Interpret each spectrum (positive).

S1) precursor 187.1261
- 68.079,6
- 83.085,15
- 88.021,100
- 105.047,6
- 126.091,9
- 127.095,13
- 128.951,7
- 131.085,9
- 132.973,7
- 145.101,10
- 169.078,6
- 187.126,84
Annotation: Likely 3-cyclohexyl-1,1-dimethylthiourea, CN(C)C(=S)NC1CCCCC1 (C9H18N2S, [M+H]+). This scan alone may not settle the call. Estimated probability 0.71. It comes off at 705 s.
Chance of each structure for C9H18N2S [M+H]+: 71% 3-cyclohexyl-1,1-dimethylthiourea, CN(C)C(=S)NC1CCCCC1; 29% other
Fragment ions: 83.085 C6H11+ (*C1CCCCC1); 88.021 C3H6NS+; 105.047 C3H9N2S+; 187.126 C9H19N2S+ (precursor)

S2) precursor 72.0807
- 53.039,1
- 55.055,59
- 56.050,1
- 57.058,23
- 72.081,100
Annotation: Ion C4H10N+, likely [M+H]+ of C4H9N; structure open. Estimated probability 0.92. It comes off at 706 s.
Chance of each structure: 38% Pyrrolidine, C1CCNC1 as [M+H]+; 5% 1-amino-2-methylpropan-2-ol, CC(C)(O)CN as [M+H-H2O]+; 57% other
Fragment ions: 55.055 C4H7+; 72.081 C4H10N+ (precursor)

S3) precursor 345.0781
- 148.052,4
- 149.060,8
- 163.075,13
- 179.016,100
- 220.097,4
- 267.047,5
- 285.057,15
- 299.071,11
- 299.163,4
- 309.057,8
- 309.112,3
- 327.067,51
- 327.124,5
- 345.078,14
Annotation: Ion formula probably C18H17O5S+. Estimated probability 0.79. It comes off at 710 s.
Fragment ions: 149.060 C9H9O2+; 163.075 C10H11O2+; 179.016 C9H7O2S+; 267.047 C16H11O2S+; 285.057 C16H13O3S+; 309.057 C18H13O3S+; 327.067 C18H15O4S+; 345.078 C18H17O5S+ (precursor)

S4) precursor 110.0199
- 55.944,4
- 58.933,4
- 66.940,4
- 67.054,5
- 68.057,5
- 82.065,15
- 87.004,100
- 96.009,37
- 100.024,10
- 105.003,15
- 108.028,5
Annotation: Probably not a sample metabolite as such: magnesium adduct ion, MgC2H4N3O+. This scan alone may not settle the call. Estimated probability 0.90. It comes off at 710 s.

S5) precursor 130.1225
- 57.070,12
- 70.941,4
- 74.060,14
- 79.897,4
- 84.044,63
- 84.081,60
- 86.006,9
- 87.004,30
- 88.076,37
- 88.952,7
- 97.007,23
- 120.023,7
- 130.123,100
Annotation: Ion formula probably C7H16NO+. It comes off at 712 s.

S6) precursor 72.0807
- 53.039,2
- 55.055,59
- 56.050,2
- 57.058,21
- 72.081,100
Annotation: Ion C4H10N+, likely [M+H]+ of C4H9N; structure open. Estimated probability 0.92. It comes off at 712 s.
Chance of each structure: 38% Pyrrolidine, C1CCNC1 as [M+H]+; 5% 1-amino-2-methylpropan-2-ol, CC(C)(O)CN as [M+H-H2O]+; 57% other
Fragment ions: 55.055 C4H7+; 72.081 C4H10N+ (precursor)

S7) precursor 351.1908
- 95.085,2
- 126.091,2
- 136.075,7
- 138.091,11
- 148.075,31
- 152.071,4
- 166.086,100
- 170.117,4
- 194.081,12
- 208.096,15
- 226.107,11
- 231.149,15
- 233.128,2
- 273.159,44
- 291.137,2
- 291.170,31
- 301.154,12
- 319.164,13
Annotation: Ion formula probably C18H27N2O5+. Estimated probability 0.64. It comes off at 713 s.
Fragment ions: 136.075 C8H10NO+; 138.091 C8H12NO+; 148.075 C9H10NO+; 166.086 C9H12NO2+; 194.081 C10H12NO3+; 208.096 C11H14NO3+; 226.107 C11H16NO4+; 231.149 C14H19N2O+; 273.159 C16H21N2O2+; 291.170 C16H23N2O3+; 301.154 C17H21N2O3+; 319.164 C17H23N2O4+

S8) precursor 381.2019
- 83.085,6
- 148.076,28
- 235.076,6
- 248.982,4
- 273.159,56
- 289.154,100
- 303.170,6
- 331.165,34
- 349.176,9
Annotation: Fragments with one fitting formula: 83.085 C6H11+. Candidate ion formulas, none certain: C19H29N2O6+ 0.27. It comes off at 713 s.

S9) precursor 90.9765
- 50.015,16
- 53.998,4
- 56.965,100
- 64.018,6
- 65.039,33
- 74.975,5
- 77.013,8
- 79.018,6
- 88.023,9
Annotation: Unassigned. It comes off at 714 s.

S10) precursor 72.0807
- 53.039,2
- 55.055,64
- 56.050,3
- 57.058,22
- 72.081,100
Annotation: Ion C4H10N+, likely [M+H]+ of C4H9N; structure open. Estimated probability 0.92. It comes off at 719 s.
Chance of each structure: 38% Pyrrolidine, C1CCNC1 as [M+H]+; 5% 1-amino-2-methylpropan-2-ol, CC(C)(O)CN as [M+H-H2O]+; 57% other
Fragment ions: 55.055 C4H7+; 56.050 C3H6N+; 72.081 C4H10N+ (precursor)

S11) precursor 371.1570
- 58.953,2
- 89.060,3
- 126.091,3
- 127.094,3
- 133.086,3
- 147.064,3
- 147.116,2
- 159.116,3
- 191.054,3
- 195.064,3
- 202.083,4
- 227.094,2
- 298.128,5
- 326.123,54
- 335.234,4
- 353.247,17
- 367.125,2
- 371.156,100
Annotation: Ion C18H24N2NaO5+, likely [M+Na]+ of C18H24N2O5; structure open. This ion alone may not settle the call. Estimated probability 0.78. It comes off at 719 s.
Fragment ions: 126.091 C7H12NO+; 159.116 C12H15+; 195.064 C10H11O4+; 202.083 C10H13NNaO2+; 326.123 C16H19N2NaO4+•; 371.156 C18H24N2NaO5+ (precursor)

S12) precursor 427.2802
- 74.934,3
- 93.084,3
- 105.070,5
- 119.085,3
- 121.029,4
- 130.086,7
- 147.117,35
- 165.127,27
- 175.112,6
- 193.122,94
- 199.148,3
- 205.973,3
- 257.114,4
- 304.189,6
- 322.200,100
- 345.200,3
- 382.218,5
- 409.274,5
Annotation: Ion C22H39N2O6+, likely [M+NH4]+ of C22H35NO6; structure open. Estimated probability 0.83. It comes off at 720 s.
Fragment ions: 105.070 C8H9+; 121.029 C7H5O2+; 130.086 C6H12NO2+; 147.117 C11H15+; 165.127 C11H17O+; 175.112 C12H15O+; 193.122 C12H17O2+; 322.200 C18H28NO4+

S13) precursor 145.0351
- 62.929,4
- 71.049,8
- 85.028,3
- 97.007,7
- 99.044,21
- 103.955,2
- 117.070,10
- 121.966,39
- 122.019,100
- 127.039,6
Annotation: Fragments with one fitting formula: 99.044 C5H7O2+, 71.049 C4H7O+. It comes off at 720 s.

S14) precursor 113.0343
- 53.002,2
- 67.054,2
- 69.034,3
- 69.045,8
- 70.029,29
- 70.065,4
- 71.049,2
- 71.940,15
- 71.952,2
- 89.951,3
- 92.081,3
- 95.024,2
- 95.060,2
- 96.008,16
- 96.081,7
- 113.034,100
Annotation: [M+H]+ of C4H4N2O2; best candidate, uncertain: Uracil, O=c1cc[nH]c(=O)[nH]1. Estimated probability 0.63. It comes off at 722 s.
Chance of each structure for C4H4N2O2 [M+H]+: 63% Uracil, O=c1cc[nH]c(=O)[nH]1; 37% other
Fragment ions: 53.002 C3HO+; 69.045 C3H5N2+; 70.029 C3H4NO+; 95.024 C4H3N2O+; 96.008 C4H2NO2+; 113.034 C4H5N2O2+ (precursor)

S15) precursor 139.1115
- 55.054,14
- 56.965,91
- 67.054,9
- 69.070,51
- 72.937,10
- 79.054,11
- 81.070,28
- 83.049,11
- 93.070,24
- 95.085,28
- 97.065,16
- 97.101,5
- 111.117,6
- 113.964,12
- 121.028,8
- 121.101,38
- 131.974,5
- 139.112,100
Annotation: Ion formula C9H15O+; adduct and structure open. Estimated probability 1.00. It comes off at 723 s.
Chance of each structure: 10% Trans,cis-2,6-Nonadienal, CCC=CCCC=CC=O as [M+H]+; 5% 4-Hydroxynonenal, CCCCCC(O)C=CC=O as [M+H-H2O]+; 3% 2-prop-2-enylcyclohexan-1-one, C=CCC1CCCCC1=O as [M+H]+; 82% other
Fragment ions: 55.054 C4H7+; 67.054 C5H7+; 69.070 C5H9+; 79.054 C6H7+; 81.070 C6H9+; 83.049 C5H7O+; 93.070 C7H9+; 95.085 C7H11+; 97.065 C6H9O+; 97.101 C7H13+; 111.117 C8H15+; 121.101 C9H13+; 139.112 C9H15O+ (precursor)

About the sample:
Organism or sample type: Homo sapiens
Run details: treatment: omnivore diet; extract: lyophilized; material: stool; method: LC-MS/MS positive, data-dependent MS2 setting IE2
Project: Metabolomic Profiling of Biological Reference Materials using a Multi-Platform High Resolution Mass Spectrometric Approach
Tags: Metabolomics, Biofluid
Accession: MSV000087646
